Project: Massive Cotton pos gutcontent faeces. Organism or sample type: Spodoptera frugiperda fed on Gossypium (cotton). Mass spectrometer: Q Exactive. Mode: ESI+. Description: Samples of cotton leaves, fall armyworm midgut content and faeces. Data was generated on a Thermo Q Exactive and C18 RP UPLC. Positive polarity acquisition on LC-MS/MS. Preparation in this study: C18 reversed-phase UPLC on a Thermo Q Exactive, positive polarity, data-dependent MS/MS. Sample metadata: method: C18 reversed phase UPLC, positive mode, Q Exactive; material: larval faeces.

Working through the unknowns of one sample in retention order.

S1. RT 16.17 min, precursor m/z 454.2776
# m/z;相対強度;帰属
81.0192;100;CH5O4+
94.0268;38;C3H5NNaO+
108.0422;14;C4H7NNaO+
136.0733;12;C6H11NNaO+
150.0888;14;C7H13NNaO+
164.1048;12;C8H15NNaO+
178.1209;14;C9H17NNaO+
206.1514;10;C11H21NNaO+
220.1675;16;C12H23NNaO+
221.1750;24;C11H25O4+
248.1624;10;C13H23NNaO2+
250.1779;30;C13H25NNaO2+
266.1727;87;C13H25NNaO3+
292.1893;11;C15H27NNaO3+
Call: Ion formula probably C22H41NNaO7+. Estimated probability 0.59.

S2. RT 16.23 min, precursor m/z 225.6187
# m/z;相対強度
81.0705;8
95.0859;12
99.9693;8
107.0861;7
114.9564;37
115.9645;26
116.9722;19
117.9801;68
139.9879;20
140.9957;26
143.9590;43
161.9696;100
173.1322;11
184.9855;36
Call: Likely inorganic or metal-containing ion. Estimated probability 0.80.

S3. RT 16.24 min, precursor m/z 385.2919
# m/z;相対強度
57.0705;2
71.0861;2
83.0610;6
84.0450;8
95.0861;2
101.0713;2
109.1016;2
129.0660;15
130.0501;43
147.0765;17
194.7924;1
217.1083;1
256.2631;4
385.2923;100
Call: Ion formula C20H42NaO5+; adduct and structure open. This ion alone may not settle the call.

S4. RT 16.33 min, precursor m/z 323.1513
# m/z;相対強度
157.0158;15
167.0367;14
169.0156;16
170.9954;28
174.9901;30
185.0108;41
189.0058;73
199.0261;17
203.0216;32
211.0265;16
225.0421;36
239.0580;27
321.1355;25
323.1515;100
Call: Reads as nickel adduct ion (NiC17H29O2+). Estimated probability 0.62.

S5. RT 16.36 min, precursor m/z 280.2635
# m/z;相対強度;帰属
67.0548;27;C5H7+
69.0705;21;C5H9+
81.0705;44;C6H9+
83.0860;20;C6H11+
95.0860;49;C7H11+
97.1015;23;C7H13+
109.1015;27;C8H13+
123.1170;22;C9H15+
147.1168;18;C11H15+
165.1638;15;C12H21+
216.2552;14;
245.2265;43;C18H29+ (loss of H2O + NH3)
263.2367;73;
280.2633;100;C18H34NO+ precursor
Call: Ion formula C18H34NO+; adduct and structure open. Class: Fatty Acyls. Estimated probability 1.00.

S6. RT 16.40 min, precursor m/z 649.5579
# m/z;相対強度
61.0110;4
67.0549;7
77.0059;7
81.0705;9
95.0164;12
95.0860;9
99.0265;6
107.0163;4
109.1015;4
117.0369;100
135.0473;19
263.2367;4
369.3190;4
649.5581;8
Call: Candidate ion formulas, none certain: C41H77O3S+ (score 0.73, explains 93%). If right, neutral C41H76O3S, [M+H]+. Assuming C41H77O3S+: assigned ions: 135.0473 C5H11O2S+, 117.0369 C5H9OS+, 99.0265 C5H7S+, 95.0860 C7H11+, 95.0164 C2H7O2S+, 81.0705 C6H9+, 77.0059 C2H5OS+, 67.0549 C5H7+. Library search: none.

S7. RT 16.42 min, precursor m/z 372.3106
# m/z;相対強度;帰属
67.0549;17;C5H7+
81.0705;27;C6H9+
83.0862;10;C6H11+
95.0860;29;C7H11+
109.1016;18;C8H13+
121.1013;17;C9H13+
123.1171;14;C9H15+
135.1169;10;C10H15+
161.1326;13;C12H17+
163.1484;11;C12H19+
245.2267;39;C18H29+
263.2371;52;C18H31O+
331.1724;100;
337.2731;31;
Call: Ion formula C21H42NO4+; adduct and structure open. Estimated probability 1.00.

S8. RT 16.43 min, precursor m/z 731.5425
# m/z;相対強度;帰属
57.0342;18;C3H5O+
57.0706;43;C4H9+
58.0741;6;
71.0862;42;C5H11+
72.0895;7;
85.1018;27;C6H13+
86.1052;6;
99.1171;4;
184.0732;10;C9H12O4+•
306.2796;3;
307.2825;3;
377.2664;44;C21H38NaO4+
589.5555;7;
590.5591;100;
Call: Ion formula probably C42H76NaO8+. Estimated probability 0.64.
